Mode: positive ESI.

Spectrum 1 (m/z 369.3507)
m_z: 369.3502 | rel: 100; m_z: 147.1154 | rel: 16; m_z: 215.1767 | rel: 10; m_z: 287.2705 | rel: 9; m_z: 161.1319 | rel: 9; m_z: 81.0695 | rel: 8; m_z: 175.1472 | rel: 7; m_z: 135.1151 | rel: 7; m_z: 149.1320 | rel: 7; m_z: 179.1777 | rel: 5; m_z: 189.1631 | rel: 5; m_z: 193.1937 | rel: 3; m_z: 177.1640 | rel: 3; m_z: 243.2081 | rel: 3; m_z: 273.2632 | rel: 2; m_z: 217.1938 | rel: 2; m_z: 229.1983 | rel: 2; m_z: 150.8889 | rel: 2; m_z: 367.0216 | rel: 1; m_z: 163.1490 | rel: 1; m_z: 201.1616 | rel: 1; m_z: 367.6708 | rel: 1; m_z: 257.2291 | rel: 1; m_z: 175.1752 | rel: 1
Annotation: By mass alone: 161.1319 C12H17+, 149.1320 C11H17+, 81.0695 C6H9+. Retention 10.5 min.

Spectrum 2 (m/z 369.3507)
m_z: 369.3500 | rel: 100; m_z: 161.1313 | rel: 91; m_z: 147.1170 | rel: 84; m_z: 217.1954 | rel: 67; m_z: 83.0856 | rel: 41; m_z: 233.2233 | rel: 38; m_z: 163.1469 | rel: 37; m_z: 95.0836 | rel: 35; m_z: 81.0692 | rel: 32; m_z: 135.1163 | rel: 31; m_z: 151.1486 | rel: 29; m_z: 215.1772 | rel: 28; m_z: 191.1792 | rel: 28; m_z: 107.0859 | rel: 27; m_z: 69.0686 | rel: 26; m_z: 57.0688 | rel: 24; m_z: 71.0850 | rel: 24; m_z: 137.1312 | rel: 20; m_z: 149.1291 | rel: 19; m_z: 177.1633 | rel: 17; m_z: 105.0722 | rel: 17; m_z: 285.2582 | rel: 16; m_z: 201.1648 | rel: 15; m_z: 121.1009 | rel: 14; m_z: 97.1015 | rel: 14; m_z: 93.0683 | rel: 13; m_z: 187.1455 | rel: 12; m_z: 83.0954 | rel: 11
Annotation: Ranked ion formulas (unconfirmed): C22H45N2O2+ (53% of fragment height). By mass alone: 163.1469 C12H19+, 161.1313 C12H17+, 147.1170 C11H15+, 135.1163 C10H15+, 107.0859 C8H11+, 83.0856 C6H11+, 81.0692 C6H9+, 71.0850 C5H11+. Retention 10.5 min.

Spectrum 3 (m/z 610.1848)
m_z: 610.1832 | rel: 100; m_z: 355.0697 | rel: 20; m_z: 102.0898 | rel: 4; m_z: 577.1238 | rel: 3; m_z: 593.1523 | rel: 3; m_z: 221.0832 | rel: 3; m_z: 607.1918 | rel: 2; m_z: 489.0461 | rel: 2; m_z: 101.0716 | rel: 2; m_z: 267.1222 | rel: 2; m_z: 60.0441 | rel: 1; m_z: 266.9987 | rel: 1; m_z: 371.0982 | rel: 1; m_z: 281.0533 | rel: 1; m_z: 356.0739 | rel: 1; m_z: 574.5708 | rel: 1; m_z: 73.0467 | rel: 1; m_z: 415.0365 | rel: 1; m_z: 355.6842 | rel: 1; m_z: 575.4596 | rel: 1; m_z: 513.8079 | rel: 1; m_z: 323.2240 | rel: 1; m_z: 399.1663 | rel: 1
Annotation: Reads as siloxane background ion. A better scan would help confirm this. (p = 0.93). Retention 10.5 min.

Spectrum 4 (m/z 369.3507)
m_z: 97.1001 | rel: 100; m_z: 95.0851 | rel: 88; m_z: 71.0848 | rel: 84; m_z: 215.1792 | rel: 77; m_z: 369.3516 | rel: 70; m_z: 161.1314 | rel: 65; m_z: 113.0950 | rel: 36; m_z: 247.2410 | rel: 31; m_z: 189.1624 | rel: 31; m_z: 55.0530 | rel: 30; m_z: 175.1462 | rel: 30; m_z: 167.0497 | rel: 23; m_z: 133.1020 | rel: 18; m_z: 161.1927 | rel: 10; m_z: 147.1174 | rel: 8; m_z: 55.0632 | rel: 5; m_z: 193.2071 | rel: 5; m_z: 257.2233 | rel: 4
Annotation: Ranked ion formulas (unconfirmed): C22H45N2O2+ (50% of fragment height). By mass alone: 161.1314 C12H17+, 97.1001 C7H13+, 95.0851 C7H11+, 71.0848 C5H11+. Retention 10.6 min.

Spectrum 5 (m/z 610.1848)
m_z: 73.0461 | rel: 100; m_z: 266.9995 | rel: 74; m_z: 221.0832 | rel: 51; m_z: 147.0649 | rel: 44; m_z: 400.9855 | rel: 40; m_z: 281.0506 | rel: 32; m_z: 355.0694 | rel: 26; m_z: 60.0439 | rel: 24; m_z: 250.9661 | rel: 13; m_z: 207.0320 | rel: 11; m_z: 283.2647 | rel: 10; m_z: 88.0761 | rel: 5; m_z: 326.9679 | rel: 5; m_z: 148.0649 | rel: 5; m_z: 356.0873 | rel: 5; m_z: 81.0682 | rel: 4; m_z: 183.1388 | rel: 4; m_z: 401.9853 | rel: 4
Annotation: By mass alone: 88.0761 C4H10NO+, 60.0439 C2H6NO+. Retention 10.6 min.

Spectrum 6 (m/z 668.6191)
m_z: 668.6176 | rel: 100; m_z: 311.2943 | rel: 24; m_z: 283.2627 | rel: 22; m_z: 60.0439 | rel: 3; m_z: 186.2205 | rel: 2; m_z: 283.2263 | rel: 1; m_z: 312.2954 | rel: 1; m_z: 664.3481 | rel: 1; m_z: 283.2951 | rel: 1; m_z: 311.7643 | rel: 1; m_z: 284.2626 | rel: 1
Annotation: Peaks explained: 311.2943 C20H39O2+, 283.2627 C18H35O2+, 283.2263 C17H31O3+, 186.2205 C12H28N+. Ion formula probably C41H82NO5+. Retention 10.6 min.

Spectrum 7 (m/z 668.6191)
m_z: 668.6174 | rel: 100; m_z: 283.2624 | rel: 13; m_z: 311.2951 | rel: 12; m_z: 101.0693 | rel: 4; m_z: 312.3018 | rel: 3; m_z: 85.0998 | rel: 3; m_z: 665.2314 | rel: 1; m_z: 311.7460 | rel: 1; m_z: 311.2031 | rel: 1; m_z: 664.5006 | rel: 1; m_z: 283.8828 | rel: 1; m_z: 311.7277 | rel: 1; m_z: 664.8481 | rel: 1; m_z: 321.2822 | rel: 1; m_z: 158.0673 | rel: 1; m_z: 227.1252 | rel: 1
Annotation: Ion formula probably C41H82NO5+. A better scan would help confirm this. Retention 10.6 min.

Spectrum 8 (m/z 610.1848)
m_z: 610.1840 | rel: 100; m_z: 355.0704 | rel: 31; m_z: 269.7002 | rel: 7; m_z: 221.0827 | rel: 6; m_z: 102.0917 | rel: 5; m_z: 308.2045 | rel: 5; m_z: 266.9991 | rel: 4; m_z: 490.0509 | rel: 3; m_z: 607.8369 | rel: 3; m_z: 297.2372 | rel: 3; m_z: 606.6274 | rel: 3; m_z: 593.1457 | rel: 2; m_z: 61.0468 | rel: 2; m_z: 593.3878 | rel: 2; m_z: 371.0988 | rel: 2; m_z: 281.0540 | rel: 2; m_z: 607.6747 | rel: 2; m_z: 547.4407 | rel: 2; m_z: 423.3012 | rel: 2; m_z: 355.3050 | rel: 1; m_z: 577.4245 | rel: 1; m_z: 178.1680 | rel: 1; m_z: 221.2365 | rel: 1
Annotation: Reads as siloxane background ion. A better scan would help confirm this. (p = 0.93). Retention 10.6 min.

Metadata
Instrument: 6545 Q-TOF LC/MS
Sample: run type: blank
Study: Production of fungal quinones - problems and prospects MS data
